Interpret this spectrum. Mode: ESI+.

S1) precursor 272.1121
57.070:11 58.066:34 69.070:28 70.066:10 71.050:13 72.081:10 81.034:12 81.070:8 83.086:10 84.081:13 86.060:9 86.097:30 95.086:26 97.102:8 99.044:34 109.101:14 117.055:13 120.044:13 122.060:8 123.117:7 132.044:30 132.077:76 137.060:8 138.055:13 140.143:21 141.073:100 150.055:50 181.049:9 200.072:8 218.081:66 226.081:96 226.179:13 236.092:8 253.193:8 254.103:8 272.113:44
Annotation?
Ion formula probably C12H18NO6+. The call may need more than this one scan. Retention 7.8 min.
Assigned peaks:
- 57.070 C4H9+
- 58.066 C3H8N+
- 69.070 C5H9+
- 70.066 C4H8N+
- 71.050 C4H7O+
- 72.081 C4H10N+
- 81.034 C5H5O+ (loss of C7H13NO5)
- 81.070 C6H9+ (loss of C6H9NO6)
- 83.086 C6H11+ (loss of C6H7NO6)
- 84.081 C5H10N+ (loss of C7H8O6)
- 86.060 C4H8NO+ (loss of C8H10O5)
- 86.097 C5H12N+ (loss of C7H6O6)
- 95.086 C7H11+ (loss of C5H7NO6)
- 97.102 C7H13+ (loss of C5H5NO6)
- 99.044 C5H7O2+ (loss of C7H11NO4)
- 109.101 C8H13+ (loss of C4H5NO6)
- 117.055 C5H9O3+ (loss of C7H9NO3)
- 120.044 C7H6NO+ (loss of C5H12O5)
- 122.060 C7H8NO+ (loss of C5H10O5)
- 123.117 C9H15+ (loss of C3H3NO6)
- 132.044 C8H6NO+ (loss of C4H12O5)
- 137.060 C8H9O2+ (loss of C4H9NO4)
- 138.055 C7H8NO2+ (loss of C5H10O4)
- 140.143 C9H18N+ (loss of C3O6)
- 150.055 C8H8NO2+ (loss of C4H10O4)
- 181.049 C9H9O4+ (loss of C3H9NO2)
- 218.081 C12H12NO3+ (loss of 3 H2O)
- 236.092 C12H14NO4+ (loss of 2 H2O)
- 254.103 C12H16NO5+ (loss of H2O)
- 272.113 C12H18NO6+ precursor

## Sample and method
Organism: Mus musculus
Study design: Study of the effect of hyperoside (hyperin) on lipid metabolism in high-fat diet fed mice, using a multi-omics strategy including metabolomics, transcriptomics and gut flora analysis.
Sample metadata: treatment: high-fat diet
Project: The effect of Hyperoside in High-fat Fed mus on Metabolism
